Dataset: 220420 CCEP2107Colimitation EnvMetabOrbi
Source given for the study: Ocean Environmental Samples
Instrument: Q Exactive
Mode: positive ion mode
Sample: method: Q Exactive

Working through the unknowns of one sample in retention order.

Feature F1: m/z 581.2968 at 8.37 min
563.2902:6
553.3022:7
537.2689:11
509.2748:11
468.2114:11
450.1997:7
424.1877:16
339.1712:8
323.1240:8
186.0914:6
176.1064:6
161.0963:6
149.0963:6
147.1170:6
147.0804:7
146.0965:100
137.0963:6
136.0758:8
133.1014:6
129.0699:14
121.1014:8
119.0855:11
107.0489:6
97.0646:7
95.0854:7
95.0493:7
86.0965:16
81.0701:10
C31H41N4O7+; most likely C31H40N4O7 as [M+H]+. No structure assigned.
Peak formulas, by exact mass: 81.0701 = C6H9+; 86.0965 = C5H12N+; 95.0493 = C6H7O+; 95.0854 = C7H11+; 97.0646 = C6H9O+; 107.0489 = C7H7O+; 119.0855 = C9H11+; 121.1014 = C9H13+; 129.0699 = C10H9+; 133.1014 = C10H13+; 136.0758 = C8H10NO+; 137.0963 = C9H13O+; 146.0965 = C10H12N+; 147.0804 = C10H11O+; 147.1170 = C11H15+; 149.0963 = C10H13O+; 161.0963 = C11H13O+; 176.1064 = C11H14NO+; 186.0914 = C12H12NO+; 323.1240 = C15H19N2O6+; 339.1712 = C20H23N2O3+; 424.1877 = C23H26N3O5+; 553.3022 = C30H41N4O6+ loss of CO

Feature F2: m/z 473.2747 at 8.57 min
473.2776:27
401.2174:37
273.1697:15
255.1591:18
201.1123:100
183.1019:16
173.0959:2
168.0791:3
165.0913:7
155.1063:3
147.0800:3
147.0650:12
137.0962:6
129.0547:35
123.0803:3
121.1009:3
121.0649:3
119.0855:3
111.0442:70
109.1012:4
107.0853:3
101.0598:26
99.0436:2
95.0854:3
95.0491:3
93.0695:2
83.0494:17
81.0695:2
Best ion formula, uncertain: C24H41O9+.
Peak formulas, by exact mass: 83.0494 = C5H7O+; 101.0598 = C5H9O2+; 109.1012 = C8H13+; 111.0442 = C6H7O2+; 129.0547 = C6H9O3+; 137.0962 = C9H13O+; 147.0650 = C6H11O4+; 165.0913 = C10H13O2+; 183.1019 = C10H15O3+; 201.1123 = C10H17O4+; 255.1591 = C14H23O4+; 273.1697 = C14H25O5+; 401.2174 = C20H33O8+ loss of C4H8O; 473.2776 = C24H41O9+ precursor

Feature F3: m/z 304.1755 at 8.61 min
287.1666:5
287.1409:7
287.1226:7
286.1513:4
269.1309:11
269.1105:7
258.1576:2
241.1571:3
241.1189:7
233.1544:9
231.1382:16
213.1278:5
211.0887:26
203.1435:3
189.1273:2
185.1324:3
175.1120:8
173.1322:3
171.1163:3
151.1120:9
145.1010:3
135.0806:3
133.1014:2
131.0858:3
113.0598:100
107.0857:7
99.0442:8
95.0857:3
Best ion formula, uncertain: C14H26NO6+.
Peak formulas, by exact mass: 99.0442 = C5H7O2+; 107.0857 = C8H11+; 113.0598 = C6H9O2+; 151.1120 = C10H15O+; 175.1120 = C12H15O+

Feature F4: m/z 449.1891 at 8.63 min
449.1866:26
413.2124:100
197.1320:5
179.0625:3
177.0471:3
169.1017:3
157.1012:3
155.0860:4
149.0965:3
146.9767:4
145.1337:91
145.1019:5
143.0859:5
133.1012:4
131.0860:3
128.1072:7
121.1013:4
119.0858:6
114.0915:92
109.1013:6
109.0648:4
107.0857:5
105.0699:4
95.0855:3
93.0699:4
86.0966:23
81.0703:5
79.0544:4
Neutral losses: HCl to 413.2124. Fragments with one fitting formula: 145.1337 C7H17N2O+, 143.0859 C11H11+, 128.1072 C7H14NO+, 119.0858 C9H11+, 114.0915 C6H12NO+, 109.1013 C8H13+, 107.0857 C8H11+, 86.0966 C5H12N+, 81.0703 C6H9+. Commonly read as 86.0966 (leucine or isoleucine immonium), though other structures fit.

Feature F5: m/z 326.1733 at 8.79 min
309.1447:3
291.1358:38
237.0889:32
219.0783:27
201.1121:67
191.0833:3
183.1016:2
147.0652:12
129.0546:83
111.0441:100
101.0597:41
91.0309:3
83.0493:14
Best ion formula, uncertain: C14H29ClNO5+. This ion alone may not settle the call.
Peak formulas, by exact mass: 83.0493 = C5H7O+; 101.0597 = C5H9O2+; 111.0441 = C6H7O2+; 129.0546 = C6H9O3+; 147.0652 = C6H11O4+; 237.0889 = C10H18ClO4+ loss of C4H11NO; 291.1358 = C14H24ClO4+ loss of H2O + NH3

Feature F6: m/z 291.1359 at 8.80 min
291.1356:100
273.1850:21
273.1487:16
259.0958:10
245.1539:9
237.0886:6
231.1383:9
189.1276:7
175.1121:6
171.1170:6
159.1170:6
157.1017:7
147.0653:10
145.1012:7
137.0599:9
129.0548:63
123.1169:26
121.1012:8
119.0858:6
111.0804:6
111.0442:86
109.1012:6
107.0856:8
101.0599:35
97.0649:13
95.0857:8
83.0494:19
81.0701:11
Fragments with one fitting formula: 171.1170 C13H15+, 159.1170 C12H15+, 157.1017 C12H13+, 147.0653 C6H11O4+, 145.1012 C11H13+, 137.0599 C8H9O2+, 129.0548 C6H9O3+, 123.1169 C9H15+, 121.1012 C9H13+, 119.0858 C9H11+, 111.0804 C7H11O+, 111.0442 C6H7O2+, 109.1012 C8H13+, 107.0856 C8H11+, 101.0599 C5H9O2+, 97.0649 C6H9O+, 95.0857 C7H11+, 83.0494 C5H7O+, 81.0701 C6H9+. Tentative formulas, best first: C13H24O5P+, score 0.11.

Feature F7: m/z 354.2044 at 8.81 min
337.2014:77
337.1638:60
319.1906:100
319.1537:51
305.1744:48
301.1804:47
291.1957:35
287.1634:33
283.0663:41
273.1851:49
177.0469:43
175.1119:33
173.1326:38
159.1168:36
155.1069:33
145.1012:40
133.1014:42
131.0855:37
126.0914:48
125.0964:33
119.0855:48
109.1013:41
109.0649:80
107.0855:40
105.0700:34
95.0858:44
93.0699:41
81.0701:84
Reads as metal adduct ion.

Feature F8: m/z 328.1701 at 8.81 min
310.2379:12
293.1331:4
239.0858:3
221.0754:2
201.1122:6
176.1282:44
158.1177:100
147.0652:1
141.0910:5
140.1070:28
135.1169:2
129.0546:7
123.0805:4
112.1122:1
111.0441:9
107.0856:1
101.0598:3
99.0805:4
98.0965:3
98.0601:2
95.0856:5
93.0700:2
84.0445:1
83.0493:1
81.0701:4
Fragments with one fitting formula: 158.1177 C8H16NO2+, 140.1070 C8H14NO+, 129.0546 C6H9O3+, 111.0441 C6H7O2+.

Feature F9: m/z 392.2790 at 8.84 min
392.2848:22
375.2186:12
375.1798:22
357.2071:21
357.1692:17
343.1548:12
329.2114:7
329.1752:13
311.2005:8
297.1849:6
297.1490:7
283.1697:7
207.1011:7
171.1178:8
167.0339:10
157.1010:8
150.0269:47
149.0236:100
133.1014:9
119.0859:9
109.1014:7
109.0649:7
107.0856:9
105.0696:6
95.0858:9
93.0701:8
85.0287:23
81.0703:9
The ion is C23H38NO4+. A better scan would help confirm this.

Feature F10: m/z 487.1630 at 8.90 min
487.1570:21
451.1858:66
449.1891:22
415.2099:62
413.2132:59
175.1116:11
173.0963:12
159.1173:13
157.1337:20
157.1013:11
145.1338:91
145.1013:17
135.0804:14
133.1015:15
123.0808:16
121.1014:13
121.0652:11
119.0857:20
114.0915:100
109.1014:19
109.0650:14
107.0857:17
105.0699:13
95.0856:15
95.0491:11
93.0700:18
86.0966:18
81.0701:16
Neutral losses: HCl to 451.1858. Fragments with one fitting formula: 159.1173 C12H15+, 157.1337 C8H17N2O+, 157.1013 C12H13+, 145.1338 C7H17N2O+, 145.1013 C11H13+, 135.0804 C9H11O+, 133.1015 C10H13+, 123.0808 C8H11O+, 121.1014 C9H13+, 121.0652 C8H9O+, 119.0857 C9H11+, 114.0915 C6H12NO+, 109.1014 C8H13+, 109.0650 C7H9O+, 107.0857 C8H11+, 105.0699 C8H9+, 95.0856 C7H11+, 95.0491 C6H7O+, 93.0700 C7H9+, 86.0966 C5H12N+, 81.0701 C6H9+. Commonly read as 86.0966 (leucine or isoleucine immonium), though other structures fit.

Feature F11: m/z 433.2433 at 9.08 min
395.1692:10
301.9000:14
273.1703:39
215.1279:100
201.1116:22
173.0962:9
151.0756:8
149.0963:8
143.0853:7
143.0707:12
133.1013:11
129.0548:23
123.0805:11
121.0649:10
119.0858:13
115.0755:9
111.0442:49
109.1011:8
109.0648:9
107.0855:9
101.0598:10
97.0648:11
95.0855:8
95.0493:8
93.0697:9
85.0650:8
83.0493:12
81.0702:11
C21H37O9+; most likely C21H36O9 as [M+H]+. No structure assigned.
Peak formulas, by exact mass: 81.0702 = C6H9+; 83.0493 = C5H7O+; 85.0650 = C5H9O+; 93.0697 = C7H9+; 95.0493 = C6H7O+; 95.0855 = C7H11+; 97.0648 = C6H9O+; 101.0598 = C5H9O2+; 107.0855 = C8H11+; 109.0648 = C7H9O+; 109.1011 = C8H13+; 111.0442 = C6H7O2+; 115.0755 = C6H11O2+; 119.0858 = C9H11+; 121.0649 = C8H9O+; 123.0805 = C8H11O+; 129.0548 = C6H9O3+; 133.1013 = C10H13+; 143.0707 = C7H11O3+; 143.0853 = C11H11+; 149.0963 = C10H13O+; 151.0756 = C9H11O2+; 173.0962 = C12H13O+; 201.1116 = C10H17O4+; 215.1279 = C11H19O4+; 273.1703 = C14H25O5+

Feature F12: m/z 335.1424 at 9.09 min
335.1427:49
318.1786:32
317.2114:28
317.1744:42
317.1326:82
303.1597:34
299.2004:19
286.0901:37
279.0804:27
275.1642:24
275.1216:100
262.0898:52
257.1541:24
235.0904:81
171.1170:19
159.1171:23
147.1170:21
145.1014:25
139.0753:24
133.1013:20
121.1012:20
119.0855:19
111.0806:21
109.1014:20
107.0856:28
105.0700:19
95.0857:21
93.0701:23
Neutral losses: H2O to 317.1326, C4H8 to 279.0804, C2H4O2 to 275.1216. Tentative formulas, best first: C17H23N2O3S+, score 0.83. Top candidate: [M+H]+ of C17H22N2O3S. Assuming C17H23N2O3S+: peaks explained: 317.1326 C17H21N2O2S+, 286.0901 C16H16NO2S+, 279.0804 C13H15N2O3S+, 275.1642 C17H23O3+, 275.1216 C15H19N2OS+, 262.0898 C14H16NO2S+, 257.1541 C17H21O2+, 235.0904 C12H15N2OS+, 171.1170 C13H15+, 159.1171 C12H15+, 147.1170 C11H15+, 145.1014 C11H13+, 139.0753 C8H11O2+, 133.1013 C10H13+, 121.1012 C9H13+, 119.0855 C9H11+, 111.0806 C7H11O+, 109.1014 C8H13+, 107.0856 C8H11+, 105.0700 C8H9+, 95.0857 C7H11+, 93.0701 C7H9+.

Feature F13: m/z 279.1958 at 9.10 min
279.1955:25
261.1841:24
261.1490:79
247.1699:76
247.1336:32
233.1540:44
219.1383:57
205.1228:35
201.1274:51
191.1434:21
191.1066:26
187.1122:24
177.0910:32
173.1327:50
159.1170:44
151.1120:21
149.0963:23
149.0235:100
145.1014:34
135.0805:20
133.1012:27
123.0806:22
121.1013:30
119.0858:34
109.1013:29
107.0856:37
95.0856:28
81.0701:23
The ion is C17H27O3+.
Peak formulas, by exact mass: 81.0701 = C6H9+; 95.0856 = C7H11+; 107.0856 = C8H11+; 109.1013 = C8H13+; 119.0858 = C9H11+; 121.1013 = C9H13+; 123.0806 = C8H11O+; 133.1012 = C10H13+; 135.0805 = C9H11O+; 145.1014 = C11H13+; 149.0963 = C10H13O+; 151.1120 = C10H15O+; 159.1170 = C12H15+; 173.1327 = C13H17+; 177.0910 = C11H13O2+; 191.1066 = C12H15O2+ loss of C5H12O; 191.1434 = C13H19O+ loss of C4H8O2; 201.1274 = C14H17O+ loss of C3H10O2; 205.1228 = C13H17O2+ loss of C4H10O; 219.1383 = C14H19O2+ loss of C3H8O; 233.1540 = C15H21O2+ loss of C2H6O; 247.1699 = C16H23O2+ loss of CH4O; 279.1955 = C17H27O3+ precursor

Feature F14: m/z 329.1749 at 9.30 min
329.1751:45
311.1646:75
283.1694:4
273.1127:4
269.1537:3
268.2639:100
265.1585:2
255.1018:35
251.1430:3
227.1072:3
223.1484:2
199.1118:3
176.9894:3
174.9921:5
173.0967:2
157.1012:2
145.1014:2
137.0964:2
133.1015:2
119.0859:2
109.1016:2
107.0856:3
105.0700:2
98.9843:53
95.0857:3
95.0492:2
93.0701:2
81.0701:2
The ion is C20H25O4+.

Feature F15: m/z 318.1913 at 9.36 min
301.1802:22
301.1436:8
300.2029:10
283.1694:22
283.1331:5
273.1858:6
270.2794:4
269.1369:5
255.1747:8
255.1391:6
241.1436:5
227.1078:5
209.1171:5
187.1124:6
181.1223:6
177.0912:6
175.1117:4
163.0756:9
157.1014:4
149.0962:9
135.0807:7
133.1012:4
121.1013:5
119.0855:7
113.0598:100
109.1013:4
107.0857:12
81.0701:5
C15H28NO6+; most likely C15H24O6 as [M+NH4]+. No structure assigned. A better scan would help confirm this.
Peak formulas, by exact mass: 81.0701 = C6H9+; 107.0857 = C8H11+; 109.1013 = C8H13+; 113.0598 = C6H9O2+; 119.0855 = C9H11+; 121.1013 = C9H13+; 133.1012 = C10H13+; 135.0807 = C9H11O+; 149.0962 = C10H13O+; 157.1014 = C12H13+; 163.0756 = C10H11O2+; 175.1117 = C12H15O+; 181.1223 = C11H17O2+; 187.1124 = C13H15O+; 209.1171 = C12H17O3+; 241.1436 = C13H21O4+ loss of C2H7NO2
